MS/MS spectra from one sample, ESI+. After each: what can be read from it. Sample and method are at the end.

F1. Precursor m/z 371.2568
strong (>30%): 91.054 [C7H7+] 105.069 [C8H9+] 67.053 [C5H7+] 79.054 [C6H7+] 55.054 [C4H7+] 129.070 [C10H9+] 119.083 77.038 [C6H5+] 128.061 93.067 130.075 117.067
medium (5-30%): 142.076 131.084 [C10H11+] 339.182 143.086 [C11H11+] 81.070 [C6H9+] 92.057 141.071 115.052 [C9H7+] 167.085 [C13H11+] 157.086 [C8H13O3+]
Call: C24H35O3+; most likely C24H34O3 as [M+H]+. No structure assigned. RT = 2.2 min

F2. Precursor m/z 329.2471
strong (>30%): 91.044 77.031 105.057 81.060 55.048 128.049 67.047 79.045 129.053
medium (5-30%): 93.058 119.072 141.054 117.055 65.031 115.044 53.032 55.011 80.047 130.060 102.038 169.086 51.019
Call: Composition C22H33O2+; not identified further. A better scan would help confirm this. Much of the strong signal is not assigned to this ion. RT = 2.1 min

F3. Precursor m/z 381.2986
strong (>30%): 67.053 [C5H7+] 55.054 [C4H7+] 91.054 [C7H7+] 79.053 [C6H7+] 81.069 [C6H9+] 95.085 [C7H11+]
medium (5-30%): 105.069 [C8H9+] 53.037 [C4H5+] 69.069 [C5H9+] 77.039 [C6H5+] 65.037 [C5H5+] 97.064 [C6H9O+] 92.056 80.057 353.192 115.051 93.071 [C7H9+] 103.053 [C8H7+] 59.051 57.067 117.067 71.047
Call: Ion formula probably C23H41O4+. RT = 2.3 min

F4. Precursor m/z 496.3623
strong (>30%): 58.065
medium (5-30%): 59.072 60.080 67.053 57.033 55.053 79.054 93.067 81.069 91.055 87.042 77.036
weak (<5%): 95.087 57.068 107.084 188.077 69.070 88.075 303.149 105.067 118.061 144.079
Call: Small ions: 91.055 C7H7+, 60.080 C3H10N+, 58.065 C3H8N+, 57.033 C3H5O+, 55.053 C4H7+. Formula: undetermined. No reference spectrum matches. RT = 2.5 min

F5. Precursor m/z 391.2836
strong (>30%): 67.054 [C5H7+] 55.053 [C4H7+] 79.053 [C6H7+] 57.070 [C4H9+] 91.054 [C7H7+] 105.068 [C8H9+] 93.068 117.070 [C9H9+] 95.085 [C7H11+] 81.070 [C6H9+] 77.038 [C6H5+] 167.082 119.088 143.083
medium (5-30%): 165.070 [C13H9+] 131.088 157.100 [C12H13+] 133.100 [C10H13+] 83.082 65.039 [C5H5+] 144.095 166.063
Call: C24H39O4+; most likely C24H38O4 as [M+H]+. No structure assigned. RT = 2.2 min.
Candidates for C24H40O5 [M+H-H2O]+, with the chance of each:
  Butaprost, CCCC1(C(O)CC=CC2C(O)CC(=O)C2CCCCCCC(=O)OC)CCC1 17%
  none of these 83%

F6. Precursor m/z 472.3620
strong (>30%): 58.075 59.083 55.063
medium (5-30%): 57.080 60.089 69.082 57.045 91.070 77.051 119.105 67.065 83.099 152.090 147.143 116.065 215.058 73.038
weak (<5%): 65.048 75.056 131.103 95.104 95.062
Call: Small ions: 119.105 C6H15O2+, 57.045 C2H5N2+. Formula: undetermined. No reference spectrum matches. RT = 2.6 min

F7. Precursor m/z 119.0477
strong (>30%): 51.023 [C4H3+ loss of C4H4O] 50.016 64.927
medium (5-30%): 61.007 63.020 65.038 [C5H5+ loss of C3H2O] 62.012 74.014
weak (<5%): 52.017 77.043
Call: C8H7O+; most likely C8H6O as [M+H]+. No structure assigned. RT = 2.3 min

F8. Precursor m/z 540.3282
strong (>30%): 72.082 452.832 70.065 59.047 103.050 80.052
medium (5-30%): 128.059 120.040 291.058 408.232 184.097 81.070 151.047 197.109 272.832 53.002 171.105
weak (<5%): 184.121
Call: Small ions: 81.070 C6H9+, 72.082 C4H10N+, 70.065 C4H8N+. Formula: undetermined. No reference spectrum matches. RT = 1.8 min

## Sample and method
Organism or sample type: Antarctic bacteria
Acquired on: Agilent QTOF
Study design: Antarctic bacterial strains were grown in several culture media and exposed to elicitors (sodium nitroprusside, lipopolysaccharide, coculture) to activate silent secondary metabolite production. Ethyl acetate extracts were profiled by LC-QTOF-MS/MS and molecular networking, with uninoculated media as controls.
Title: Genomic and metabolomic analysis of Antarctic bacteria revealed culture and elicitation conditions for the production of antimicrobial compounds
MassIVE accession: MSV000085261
